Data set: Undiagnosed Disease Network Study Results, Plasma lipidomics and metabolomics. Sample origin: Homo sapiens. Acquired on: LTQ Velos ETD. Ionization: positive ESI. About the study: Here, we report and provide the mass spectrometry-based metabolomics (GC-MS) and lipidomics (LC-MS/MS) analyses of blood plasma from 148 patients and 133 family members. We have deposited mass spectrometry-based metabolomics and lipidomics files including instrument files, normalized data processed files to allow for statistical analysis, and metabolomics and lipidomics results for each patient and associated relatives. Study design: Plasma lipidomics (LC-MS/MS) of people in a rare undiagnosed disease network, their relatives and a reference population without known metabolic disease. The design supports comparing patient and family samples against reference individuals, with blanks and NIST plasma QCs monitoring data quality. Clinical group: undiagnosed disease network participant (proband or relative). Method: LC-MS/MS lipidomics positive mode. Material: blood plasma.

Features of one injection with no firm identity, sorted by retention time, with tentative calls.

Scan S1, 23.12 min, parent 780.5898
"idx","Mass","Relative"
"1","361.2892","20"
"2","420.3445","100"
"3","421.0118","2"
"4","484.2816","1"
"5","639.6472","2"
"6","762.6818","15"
Best ion formula, uncertain: C45H83NO7P+. This scan alone may not settle the call.

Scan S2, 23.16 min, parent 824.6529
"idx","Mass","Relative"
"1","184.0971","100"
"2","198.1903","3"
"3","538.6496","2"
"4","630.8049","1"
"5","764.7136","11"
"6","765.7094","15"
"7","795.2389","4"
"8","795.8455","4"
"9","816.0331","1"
Tentatively the lipid PC 40:2 (C48H92NO8P, [M+H-H2O]+). This scan alone may not settle the call. Estimated probability 0.67.
Fragment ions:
- m/z 184.0971 C9H14NO3+

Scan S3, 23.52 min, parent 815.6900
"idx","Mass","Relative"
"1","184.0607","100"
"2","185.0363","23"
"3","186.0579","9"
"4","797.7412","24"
Best ion formula, uncertain: C47H94N2O6P+. The selected precursor is its M+2 isotope peak.

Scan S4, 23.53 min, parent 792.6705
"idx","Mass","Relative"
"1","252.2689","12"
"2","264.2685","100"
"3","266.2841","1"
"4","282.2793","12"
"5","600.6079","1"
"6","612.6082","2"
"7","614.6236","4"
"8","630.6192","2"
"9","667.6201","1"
Probably HexCer 42:2;O2, C48H91NO8, as [M+H-H2O]+. Estimated probability 0.82.
Fragment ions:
- m/z 252.2689 C17H34N+
- m/z 264.2685 C18H34N+
- m/z 282.2793 C18H36NO+
- m/z 614.6236 C42H80NO+ (C6H10O6 lost)

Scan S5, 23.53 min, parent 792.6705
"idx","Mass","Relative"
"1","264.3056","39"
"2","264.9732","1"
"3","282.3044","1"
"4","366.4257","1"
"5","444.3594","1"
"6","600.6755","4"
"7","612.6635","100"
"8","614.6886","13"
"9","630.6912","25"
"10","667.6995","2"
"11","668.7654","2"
Composition C48H90NO7+; not identified further. This scan alone may not settle the call.

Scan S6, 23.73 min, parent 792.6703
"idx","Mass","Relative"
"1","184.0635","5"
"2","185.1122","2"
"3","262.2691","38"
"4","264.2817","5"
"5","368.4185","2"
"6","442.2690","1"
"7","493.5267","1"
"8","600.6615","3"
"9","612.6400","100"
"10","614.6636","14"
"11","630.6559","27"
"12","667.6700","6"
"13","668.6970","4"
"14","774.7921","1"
Composition C48H90NO7+; not identified further. This scan alone may not settle the call.

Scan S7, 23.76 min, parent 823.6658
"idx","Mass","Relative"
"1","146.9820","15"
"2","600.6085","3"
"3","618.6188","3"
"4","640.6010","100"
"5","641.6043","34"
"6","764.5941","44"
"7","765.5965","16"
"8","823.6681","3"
Likely formula C46H93N2O6P ([M+Na]+, ion C46H93N2NaO6P+). Class: Sphingolipids. Estimated probability 0.90.
Fragment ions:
- m/z 146.9820 C2H5NaO4P+
- m/z 764.5941 C43H84NNaO6P+ (C3H9N lost)
- m/z 823.6681 C46H93N2NaO6P+ precursor

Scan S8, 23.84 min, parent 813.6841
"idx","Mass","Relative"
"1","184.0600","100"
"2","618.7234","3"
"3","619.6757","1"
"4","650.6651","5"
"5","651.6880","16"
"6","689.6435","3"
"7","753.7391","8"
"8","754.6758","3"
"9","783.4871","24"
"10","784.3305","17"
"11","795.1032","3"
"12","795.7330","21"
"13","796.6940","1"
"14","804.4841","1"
Composition C47H94N2O6P+; not identified further. This scan alone may not settle the call.

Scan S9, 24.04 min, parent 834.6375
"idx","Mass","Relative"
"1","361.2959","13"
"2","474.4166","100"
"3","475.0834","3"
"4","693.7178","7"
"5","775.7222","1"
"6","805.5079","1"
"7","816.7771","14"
Composition C49H89NO7P+; not identified further. This scan alone may not settle the call.

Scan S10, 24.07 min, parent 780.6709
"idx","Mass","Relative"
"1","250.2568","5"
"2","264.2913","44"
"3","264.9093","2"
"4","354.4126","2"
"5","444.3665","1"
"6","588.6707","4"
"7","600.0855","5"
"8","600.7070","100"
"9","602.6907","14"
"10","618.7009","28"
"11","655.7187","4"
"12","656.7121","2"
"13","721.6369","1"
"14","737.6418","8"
Composition C47H90NO7+; not identified further. This scan alone may not settle the call. Some main peaks are unassigned, so the spectrum may be mixed.

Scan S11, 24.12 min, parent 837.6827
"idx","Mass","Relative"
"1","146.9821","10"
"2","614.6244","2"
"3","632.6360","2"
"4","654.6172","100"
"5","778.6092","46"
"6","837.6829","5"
Probably SM 42:1;O2, C47H95N2O6P, as [M+Na]+. Estimated probability 0.83.
Fragment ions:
- m/z 146.9821 C2H5NaO4P+
- m/z 778.6092 C44H86NNaO6P+ (C3H9N lost)
- m/z 837.6829 C47H95N2NaO6P+ precursor

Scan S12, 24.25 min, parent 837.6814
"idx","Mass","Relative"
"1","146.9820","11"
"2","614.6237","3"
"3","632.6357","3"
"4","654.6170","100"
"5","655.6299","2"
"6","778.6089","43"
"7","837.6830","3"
Probably SM 42:1;O2, C47H95N2O6P, as [M+Na]+. Estimated probability 0.83.
Fragment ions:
- m/z 146.9820 C2H5NaO4P+
- m/z 778.6089 C44H86NNaO6P+ (C3H9N lost)
- m/z 837.6830 C47H95N2NaO6P+ precursor

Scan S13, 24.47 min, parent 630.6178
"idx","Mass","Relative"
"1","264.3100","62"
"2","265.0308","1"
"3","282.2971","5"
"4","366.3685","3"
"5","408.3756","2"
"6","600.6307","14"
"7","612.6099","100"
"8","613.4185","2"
Likely formula C42H81NO3 ([M+H-H2O]+, ion C42H80NO2+). This scan alone may not settle the call. Estimated probability 0.75.
Fragment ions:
- m/z 612.6099 C42H78NO+ (H2O lost)

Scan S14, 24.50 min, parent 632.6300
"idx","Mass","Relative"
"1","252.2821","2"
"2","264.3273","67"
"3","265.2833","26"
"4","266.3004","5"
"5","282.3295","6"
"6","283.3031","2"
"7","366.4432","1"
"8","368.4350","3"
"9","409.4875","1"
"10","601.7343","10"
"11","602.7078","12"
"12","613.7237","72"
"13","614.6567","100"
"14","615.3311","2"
Reads as inorganic or metal-containing ion. This scan alone may not settle the call. Estimated probability 0.78.

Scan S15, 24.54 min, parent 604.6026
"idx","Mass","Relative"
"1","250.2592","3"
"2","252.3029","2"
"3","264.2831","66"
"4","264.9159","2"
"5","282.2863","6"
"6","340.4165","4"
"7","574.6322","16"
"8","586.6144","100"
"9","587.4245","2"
Composition C40H78NO2+; not identified further. This scan alone may not settle the call. Some main peaks are unassigned, so the spectrum may be mixed.

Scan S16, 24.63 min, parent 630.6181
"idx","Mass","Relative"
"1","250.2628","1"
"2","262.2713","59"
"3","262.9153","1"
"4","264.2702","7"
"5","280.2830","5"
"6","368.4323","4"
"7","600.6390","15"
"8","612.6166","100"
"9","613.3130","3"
Best ion formula, uncertain: C42H80NO2+. This scan alone may not settle the call.

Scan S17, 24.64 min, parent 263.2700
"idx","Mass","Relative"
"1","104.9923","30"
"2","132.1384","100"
Best ion formula, uncertain: C14H35N2O2+. This scan alone may not settle the call. Estimated probability 0.72.
Fragment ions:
- m/z 132.1384 C7H18NO+ (C7H17NO lost)

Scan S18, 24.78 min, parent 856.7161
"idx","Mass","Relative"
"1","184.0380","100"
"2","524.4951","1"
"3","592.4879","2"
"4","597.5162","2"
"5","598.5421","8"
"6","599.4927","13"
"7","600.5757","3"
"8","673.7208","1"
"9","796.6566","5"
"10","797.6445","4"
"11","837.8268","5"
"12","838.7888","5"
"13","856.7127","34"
Best ion formula, uncertain: C50H99NO7P+. This scan alone may not settle the call.

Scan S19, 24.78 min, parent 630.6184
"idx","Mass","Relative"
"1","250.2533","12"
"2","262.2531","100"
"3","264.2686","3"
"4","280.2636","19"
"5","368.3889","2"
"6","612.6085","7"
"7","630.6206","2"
Tentatively the lipid Cer 42:2;O2 (C42H81NO3, [M+H-H2O]+). Estimated probability 0.65.
Fragment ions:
- m/z 250.2533 C17H32N+
- m/z 262.2531 C18H32N+
- m/z 280.2636 C18H34NO+
- m/z 612.6085 C42H78NO+ (H2O lost)
- m/z 630.6206 C42H80NO2+ precursor

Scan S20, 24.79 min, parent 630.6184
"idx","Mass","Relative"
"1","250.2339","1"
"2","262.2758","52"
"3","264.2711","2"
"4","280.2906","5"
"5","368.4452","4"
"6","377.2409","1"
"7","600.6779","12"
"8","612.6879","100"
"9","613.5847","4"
Composition C42H80NO2+; not identified further. This scan alone may not settle the call. Some main peaks are unassigned, so the spectrum may be mixed.

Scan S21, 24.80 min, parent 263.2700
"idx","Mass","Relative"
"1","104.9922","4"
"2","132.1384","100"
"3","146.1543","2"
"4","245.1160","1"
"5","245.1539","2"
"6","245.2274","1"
Best ion formula, uncertain: C14H35N2O2+. Estimated probability 0.74.
Fragment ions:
- m/z 132.1384 C7H18NO+ (C7H17NO lost)

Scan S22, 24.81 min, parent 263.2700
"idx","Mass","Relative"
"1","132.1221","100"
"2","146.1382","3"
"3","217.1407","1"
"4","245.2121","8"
Best ion formula, uncertain: C14H35N2O2+. This scan alone may not settle the call. Some main peaks are unassigned, so the spectrum may be mixed.

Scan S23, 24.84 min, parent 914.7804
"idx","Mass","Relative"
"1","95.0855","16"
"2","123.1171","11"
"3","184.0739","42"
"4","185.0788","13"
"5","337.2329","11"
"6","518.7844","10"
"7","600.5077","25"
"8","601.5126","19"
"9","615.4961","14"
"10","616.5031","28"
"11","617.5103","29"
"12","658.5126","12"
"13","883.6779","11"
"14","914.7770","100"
Low-mass fragments fit 123.1171 C9H15+, 95.0855 C7H11+.

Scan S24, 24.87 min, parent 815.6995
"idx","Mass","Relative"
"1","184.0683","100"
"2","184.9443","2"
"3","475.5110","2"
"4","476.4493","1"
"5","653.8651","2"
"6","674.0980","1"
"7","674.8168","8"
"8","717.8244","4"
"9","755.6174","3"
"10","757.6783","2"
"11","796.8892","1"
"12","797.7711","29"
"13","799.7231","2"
Composition C47H96N2O6P+; not identified further.

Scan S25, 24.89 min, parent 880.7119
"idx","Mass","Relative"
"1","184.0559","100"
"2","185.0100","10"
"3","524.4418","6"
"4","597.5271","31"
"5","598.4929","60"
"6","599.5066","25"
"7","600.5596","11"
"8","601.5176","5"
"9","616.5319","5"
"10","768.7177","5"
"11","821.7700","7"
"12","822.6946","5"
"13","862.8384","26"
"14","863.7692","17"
Best ion formula, uncertain: C52H99NO7P+. This scan alone may not settle the call.

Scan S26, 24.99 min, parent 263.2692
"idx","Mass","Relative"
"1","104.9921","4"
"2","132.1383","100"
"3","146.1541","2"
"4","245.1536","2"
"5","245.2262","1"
Best ion formula, uncertain: C14H35N2O2+. Estimated probability 0.74.
Fragment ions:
- m/z 132.1383 C7H18NO+ (C7H17NO lost)

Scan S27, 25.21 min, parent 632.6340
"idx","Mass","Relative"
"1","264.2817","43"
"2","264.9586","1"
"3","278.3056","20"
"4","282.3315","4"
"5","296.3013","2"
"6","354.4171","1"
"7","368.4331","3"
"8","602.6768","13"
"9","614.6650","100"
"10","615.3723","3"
Composition C42H82NO2+; not identified further. This scan alone may not settle the call. Some main peaks are unassigned, so the spectrum may be mixed.

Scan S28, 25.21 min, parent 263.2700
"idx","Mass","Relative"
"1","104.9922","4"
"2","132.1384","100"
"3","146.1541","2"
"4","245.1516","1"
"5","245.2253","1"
Best ion formula, uncertain: C14H35N2O2+. Estimated probability 0.74.
Fragment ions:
- m/z 132.1384 C7H18NO+ (C7H17NO lost)

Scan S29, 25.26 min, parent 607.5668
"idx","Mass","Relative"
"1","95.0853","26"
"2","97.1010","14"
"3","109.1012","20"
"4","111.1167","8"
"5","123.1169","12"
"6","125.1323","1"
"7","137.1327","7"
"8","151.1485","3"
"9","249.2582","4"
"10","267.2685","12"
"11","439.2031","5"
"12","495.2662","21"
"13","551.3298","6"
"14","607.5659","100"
Likely formula C39H76O5 ([M+H-H2O]+, ion C39H75O4+). Estimated probability 0.76.
Fragment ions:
- m/z 95.0853 C7H11+
- m/z 97.1010 C7H13+
- m/z 109.1012 C8H13+
- m/z 111.1167 C8H15+
- m/z 123.1169 C9H15+
- m/z 125.1323 C9H17+
- m/z 137.1327 C10H17+
- m/z 151.1485 C11H19+
- m/z 249.2582 C18H33+
- m/z 267.2685 C18H35O+
- m/z 607.5659 C39H75O4+ precursor
